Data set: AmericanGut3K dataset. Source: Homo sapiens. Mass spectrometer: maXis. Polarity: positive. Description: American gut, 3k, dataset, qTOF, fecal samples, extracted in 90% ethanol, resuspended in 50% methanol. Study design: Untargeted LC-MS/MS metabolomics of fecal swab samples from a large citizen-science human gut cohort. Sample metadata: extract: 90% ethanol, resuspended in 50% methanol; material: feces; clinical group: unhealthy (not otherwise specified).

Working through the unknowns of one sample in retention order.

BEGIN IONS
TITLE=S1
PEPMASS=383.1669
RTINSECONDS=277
87.0423 6 C4H7O2+
93.0666 5
121.0994 12 C9H13+
123.0776 2
132.0702 2
133.0975 3
139.1096 3
203.1265 3 C10H19O4+
259.1057 2
263.1270 5 C15H19O4+
321.1661 4 C16H26NaO5+ loss of CH2O3
323.1432 13 C15H24NaO6+ loss of C2H4O2
336.1964 2
341.0811 2
348.7745 2
349.1432 2
363.2875 3
365.3141 8
381.1317 2
381.1906 35
381.3001 3
383.1667 100 precursor
END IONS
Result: Best ion formula, uncertain: C17H28NaO8+. This scan alone may not settle the call.

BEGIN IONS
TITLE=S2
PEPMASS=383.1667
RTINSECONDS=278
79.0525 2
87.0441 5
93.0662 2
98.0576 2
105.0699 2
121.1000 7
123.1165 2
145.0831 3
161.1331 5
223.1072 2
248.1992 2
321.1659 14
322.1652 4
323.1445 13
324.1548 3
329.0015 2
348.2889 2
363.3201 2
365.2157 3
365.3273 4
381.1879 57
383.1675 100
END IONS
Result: Likely formula C17H28O8 ([M+Na]+, ion C17H28NaO8+).

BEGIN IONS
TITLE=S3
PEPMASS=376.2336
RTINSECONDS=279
79.0537 15 C6H7+
93.0688 31 C7H9+
107.0841 15 C8H11+
119.0840 27 C9H11+
121.0998 83 C9H13+
129.0669 10 C10H9+
141.0910 16 C8H13O2+
143.0847 13 C11H11+
145.0815 10
161.1294 67 C12H17+
163.0731 16 C10H11O2+
177.1265 11 C12H17O+
179.1416 35 C12H19O+
197.1558 14
237.1530 16
238.1506 17
239.1612 77 C14H23O3+
299.1842 100 C16H27O5+ loss of C2H7NO2
300.2036 11
301.1645 46
357.3161 14
361.2805 48
END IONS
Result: Likely formula C18H30O7 ([M+NH4]+, ion C18H34NO7+). This scan alone may not settle the call.

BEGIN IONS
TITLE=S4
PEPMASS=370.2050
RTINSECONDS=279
102.9889 7
116.0693 7 C5H10NO2+
119.0840 16 C9H11+
132.0132 26
134.0110 7
158.0348 8
159.1270 8
178.0740 10
182.0758 7
185.1340 7 C11H21S+
189.1586 11
192.0330 8
207.1386 8 C10H23O2S+
211.1491 7 C13H23S+
213.0853 7
253.1134 8
278.1973 7
306.9386 7
310.1826 43 C17H28NO2S+ loss of C2H4O2
318.0330 7
324.1960 22 C18H30NO2S+ loss of CH2O2
370.2008 100 precursor
END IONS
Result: Best ion formula, uncertain: C19H32NO4S+. This scan alone may not settle the call.

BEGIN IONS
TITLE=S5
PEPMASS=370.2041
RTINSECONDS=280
86.0039 3 C3H4NS+
96.0901 2
101.0192 2
116.0691 5 C5H10NO2+
118.0742 2
119.0833 6 C9H11+
132.0107 10 C4H6NO2S+
154.0264 2
205.1034 2 C13H17S+
206.1938 3
227.1309 3
249.1871 2 C13H29O2S+
264.1760 3 C16H26NS+
271.2048 4
310.1818 19 C17H28NO2S+ loss of C2H4O2
311.1875 8
324.1988 17 C18H30NO2S+ loss of CH2O2
325.1943 5
334.2182 4
349.0070 3
368.2183 2
370.2032 100 precursor
END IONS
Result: Best ion formula, uncertain: C19H32NO4S+. This scan alone may not settle the call.

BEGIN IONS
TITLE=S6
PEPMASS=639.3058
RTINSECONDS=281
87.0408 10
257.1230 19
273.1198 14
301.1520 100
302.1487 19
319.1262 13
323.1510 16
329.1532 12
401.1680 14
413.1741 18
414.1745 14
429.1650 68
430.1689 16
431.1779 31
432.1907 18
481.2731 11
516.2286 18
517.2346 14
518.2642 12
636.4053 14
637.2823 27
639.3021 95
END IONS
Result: Candidate ion formulas, none certain: C36H48O8P+ (score 0.13, explains 96%). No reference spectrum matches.

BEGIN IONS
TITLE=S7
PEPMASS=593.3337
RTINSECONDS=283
99.0715 11
109.0998 9 C8H13+
124.0730 10
133.0853 12
137.0368 8
144.0752 8 C5H10N3O2+
180.1001 100 C10H14NO2+
181.1016 14
199.1250 10
225.1348 10 C15H17N2+
303.1654 45
304.1786 16 C20H22N3+
307.1679 9 C21H23O2+
343.1667 40 C24H23O2+
344.1690 39
345.1583 9 C22H21N2O2+
421.2001 9
468.2352 9 C27H34NO6+
517.2581 9
554.1453 10
591.3575 17
591.4034 11
END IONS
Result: Likely formula C33H44N4O6 ([M+H]+, ion C33H45N4O6+). Likely class: Tetrapyrroles and derivatives.
Chance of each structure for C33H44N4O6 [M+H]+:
  Urobilinogen, CCC1=C(C)C(Cc2[nH]c(Cc3[nH]c(CC4NC(=O)C(C)=C4CC)c(C)c3CCC(=O)O)c(CCC(=O)O)c2C)NC1=O 0.46
  CCC1=C(C)C(Cc2[nH]c(Cc3[nH]c(C=C4NC(=O)C(C)C4CC)c(C)c3CCC(=O)O)c(CCC(=O)O)c2C)NC1=O 0.04
  something else 0.50

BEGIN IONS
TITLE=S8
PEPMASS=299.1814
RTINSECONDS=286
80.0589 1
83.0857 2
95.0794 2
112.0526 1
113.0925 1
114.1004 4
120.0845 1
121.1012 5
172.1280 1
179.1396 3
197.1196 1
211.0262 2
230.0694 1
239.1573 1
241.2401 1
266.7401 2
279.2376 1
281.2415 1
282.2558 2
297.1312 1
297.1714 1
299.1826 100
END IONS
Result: Best ion formula, uncertain: C16H27O5+. This scan alone may not settle the call.

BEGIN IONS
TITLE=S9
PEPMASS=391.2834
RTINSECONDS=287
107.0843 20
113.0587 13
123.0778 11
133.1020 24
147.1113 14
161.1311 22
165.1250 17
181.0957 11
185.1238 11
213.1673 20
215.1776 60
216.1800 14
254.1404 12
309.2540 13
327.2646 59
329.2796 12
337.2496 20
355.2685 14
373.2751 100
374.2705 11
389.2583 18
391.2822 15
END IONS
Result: Best ion formula, uncertain: C24H39O4+.

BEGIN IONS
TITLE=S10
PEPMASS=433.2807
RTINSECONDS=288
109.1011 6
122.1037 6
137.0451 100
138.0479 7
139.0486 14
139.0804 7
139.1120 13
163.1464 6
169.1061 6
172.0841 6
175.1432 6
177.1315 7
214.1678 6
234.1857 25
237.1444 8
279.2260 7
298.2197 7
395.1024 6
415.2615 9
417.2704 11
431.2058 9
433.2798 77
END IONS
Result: By mass alone: 139.1120 C9H15O+, 109.1011 C8H13+. Formula: undetermined. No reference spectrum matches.

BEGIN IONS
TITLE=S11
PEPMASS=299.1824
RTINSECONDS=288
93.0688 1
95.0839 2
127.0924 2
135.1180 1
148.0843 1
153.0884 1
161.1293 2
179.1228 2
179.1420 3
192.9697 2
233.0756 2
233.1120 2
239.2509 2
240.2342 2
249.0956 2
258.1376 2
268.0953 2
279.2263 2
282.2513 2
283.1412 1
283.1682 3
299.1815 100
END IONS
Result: Ion formula C16H27O5+; adduct and structure open. This scan alone may not settle the call.

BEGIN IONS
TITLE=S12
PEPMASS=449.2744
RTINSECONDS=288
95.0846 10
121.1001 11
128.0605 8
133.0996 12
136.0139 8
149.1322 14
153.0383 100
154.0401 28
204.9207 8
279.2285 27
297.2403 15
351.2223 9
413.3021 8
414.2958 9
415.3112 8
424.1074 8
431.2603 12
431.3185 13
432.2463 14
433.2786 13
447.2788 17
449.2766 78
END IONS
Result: Precursor loses NH3 to 432.2463, H2O to 431.2603. Candidate ion formulas, none certain: C23H37N4O5+ (score 0.56, explains 71%). The first would be C23H36N4O5 as [M+H]+. Under C23H37N4O5+: assigned ions: 432.2463 C23H34N3O5+, 431.2603 C23H35N4O4+, 351.2223 C19H31N2O4+, 297.2403 C18H33O3+, 279.2285 C18H31O2+, 153.0383 C5H5N4O2+, 149.1322 C11H17+, 133.0996 C10H13+, 121.1001 C9H13+, 95.0846 C7H11+. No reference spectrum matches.

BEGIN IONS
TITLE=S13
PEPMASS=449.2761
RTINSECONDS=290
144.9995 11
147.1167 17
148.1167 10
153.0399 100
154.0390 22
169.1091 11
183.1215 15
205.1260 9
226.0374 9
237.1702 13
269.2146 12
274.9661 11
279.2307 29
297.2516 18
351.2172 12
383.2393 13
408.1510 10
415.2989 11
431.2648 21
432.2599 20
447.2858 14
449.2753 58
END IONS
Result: Precursor loses H2O to 431.2648, C6H12O6 to 269.2146. Formula: undetermined. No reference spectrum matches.

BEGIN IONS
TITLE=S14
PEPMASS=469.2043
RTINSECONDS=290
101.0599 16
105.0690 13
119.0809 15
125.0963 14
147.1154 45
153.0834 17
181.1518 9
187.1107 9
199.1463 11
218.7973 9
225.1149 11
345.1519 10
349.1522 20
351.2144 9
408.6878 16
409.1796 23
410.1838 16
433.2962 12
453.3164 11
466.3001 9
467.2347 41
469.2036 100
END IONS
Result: Best ion formula, uncertain: C21H34NaO10+. This scan alone may not settle the call.

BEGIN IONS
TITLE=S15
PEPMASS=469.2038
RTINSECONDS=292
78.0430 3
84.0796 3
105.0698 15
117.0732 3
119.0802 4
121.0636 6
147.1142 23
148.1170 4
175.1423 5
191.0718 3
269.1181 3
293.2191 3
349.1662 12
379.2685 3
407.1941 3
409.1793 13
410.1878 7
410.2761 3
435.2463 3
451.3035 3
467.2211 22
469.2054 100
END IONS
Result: Precursor loses C2H4O2 to 409.1793. By mass alone: 84.0796 C5H10N+. Formula: undetermined. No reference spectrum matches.

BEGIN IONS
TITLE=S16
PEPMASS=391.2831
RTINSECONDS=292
121.0993 4
135.1144 6 C10H15+
147.1147 8 C11H15+
159.1152 4
161.1324 5 C12H17+
199.1478 6 C15H19+
201.1629 5 C15H21+
213.1626 5 C16H21+
215.1774 9 C16H23+
309.2560 16 C23H33+ loss of CH6O4
310.2585 4
319.2395 4 C24H31+ loss of H8O4
327.2667 39 C23H35O+ loss of CH2O2 + H2O
328.2697 7
337.2536 16
338.2545 4
355.2628 70 C24H35O2+ loss of 2 H2O
356.2650 11
373.2722 100 C24H37O3+ loss of H2O
374.2760 23
389.2405 4
391.2836 29 precursor
END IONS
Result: Tentatively 12-Ketolithocholic acid, CC(CCC(=O)O)C1CCC2C3CCC4CC(O)CCC4(C)C3CC(=O)C12C (C24H38O4, [M+H]+). Likely class: Steroids and steroid derivatives.
Chance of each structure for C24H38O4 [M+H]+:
  12-Ketolithocholic acid, CC(CCC(=O)O)C1CCC2C3CCC4CC(O)CCC4(C)C3CC(=O)C12C 0.59
  CC(CCC(=O)O)C1CCC2C3CCC4CCCCC4(C)C3C(=O)C(O)C12C 0.07
  3beta-Hydroxy-11-oxo-5beta-cholan-24-oic Acid, CC(CCC(=O)O)C1CCC2C3CCC4CC(O)CCC4(C)C3C(=O)CC12C 0.04
  3a,7k-chenodeoxy-cholic-acid, CC(CCC(=O)O)C1CCC2C3C(=O)CC4CC(O)CCC4(C)C3CCC12C 0.04
  7beta-Hydroxy-12-oxo-5beta-cholan-24-oic Acid, CC(CCC(=O)O)C1CCC2C3C(O)CC4CCCCC4(C)C3CC(=O)C12C 0.04
  something else 0.22

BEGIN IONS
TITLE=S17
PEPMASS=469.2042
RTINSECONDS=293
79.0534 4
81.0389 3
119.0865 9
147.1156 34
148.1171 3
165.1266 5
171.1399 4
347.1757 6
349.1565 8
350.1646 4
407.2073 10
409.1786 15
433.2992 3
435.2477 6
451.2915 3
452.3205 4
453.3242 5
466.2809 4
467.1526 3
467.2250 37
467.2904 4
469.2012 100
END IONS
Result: Best ion formula, uncertain: C21H34NaO10+. This scan alone may not settle the call.

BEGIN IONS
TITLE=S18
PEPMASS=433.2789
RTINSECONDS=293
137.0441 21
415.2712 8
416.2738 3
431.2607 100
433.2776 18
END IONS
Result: Candidate ion formulas, none certain: C28H37N2O2+ (score 0.11, explains 95%). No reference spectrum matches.

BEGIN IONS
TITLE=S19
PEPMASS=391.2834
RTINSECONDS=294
133.0979 5
145.1004 5 C11H13+
147.1153 13 C11H15+
159.1152 6 C12H15+
161.1310 8 C12H17+
173.1301 4 C13H17+
199.1461 6 C15H19+
201.1621 8 C15H21+
215.1784 15 C16H23+
227.1745 5 C17H23+
245.1514 5 C16H21O2+
309.2557 26 C23H33+ loss of CH6O4
319.2397 7 C24H31+ loss of H8O4
327.2671 43 C23H35O+ loss of CH2O2 + H2O
328.2675 8
337.2501 24 C24H33O+ loss of 3 H2O
355.2618 86 C24H35O2+ loss of 2 H2O
356.2632 18
373.2720 100 C24H37O3+ loss of H2O
374.2758 26
389.2460 5
391.2851 39
END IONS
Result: Tentatively 12-Ketolithocholic acid, CC(CCC(=O)O)C1CCC2C3CCC4CC(O)CCC4(C)C3CC(=O)C12C (C24H38O4, [M+H]+). Likely class: Steroids and steroid derivatives.
Chance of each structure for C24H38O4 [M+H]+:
  12-Ketolithocholic acid, CC(CCC(=O)O)C1CCC2C3CCC4CC(O)CCC4(C)C3CC(=O)C12C 0.59
  CC(CCC(=O)O)C1CCC2C3CCC4CCCCC4(C)C3C(=O)C(O)C12C 0.07
  3beta-Hydroxy-11-oxo-5beta-cholan-24-oic Acid, CC(CCC(=O)O)C1CCC2C3CCC4CC(O)CCC4(C)C3C(=O)CC12C 0.04
  3a,7k-chenodeoxy-cholic-acid, CC(CCC(=O)O)C1CCC2C3C(=O)CC4CC(O)CCC4(C)C3CCC12C 0.04
  7beta-Hydroxy-12-oxo-5beta-cholan-24-oic Acid, CC(CCC(=O)O)C1CCC2C3C(O)CC4CCCCC4(C)C3CC(=O)C12C 0.04
  something else 0.22

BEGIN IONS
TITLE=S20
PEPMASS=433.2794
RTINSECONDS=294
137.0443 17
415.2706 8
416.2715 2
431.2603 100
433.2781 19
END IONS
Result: Candidate ion formulas, none certain: C23H37N4O4+ (score 0.42, explains 94%). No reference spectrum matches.

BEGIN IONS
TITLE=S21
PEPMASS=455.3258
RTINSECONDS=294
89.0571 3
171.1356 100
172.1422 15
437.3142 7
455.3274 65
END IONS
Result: Candidate ion formulas, none certain: C28H43N2O3+ (score 0.90, explains 87%). The first would be C28H42N2O3 as [M+H]+. Under C28H43N2O3+: fragment formulas: 437.3142 C28H41N2O2+, 171.1356 C10H19O2+. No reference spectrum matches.

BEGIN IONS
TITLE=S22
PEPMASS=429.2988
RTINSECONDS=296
81.0691 12 C6H9+
133.0668 13
135.0805 7 C9H11O+
139.1086 7 C9H15O+
168.8795 8
171.1355 88 C10H19O2+
172.1390 26
185.1326 9 C14H17+
267.1703 8 C19H23O+
268.1860 9
286.1917 8
287.1458 11
383.2937 7 C26H39O2+ loss of CH2O2
385.1366 7
393.2673 8
409.2771 7
410.2804 11
411.2931 15
413.2998 9
415.2849 7
427.2855 9
429.2961 100 precursor
END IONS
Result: Ion formula C27H41O4+; adduct and structure open. This scan alone may not settle the call.
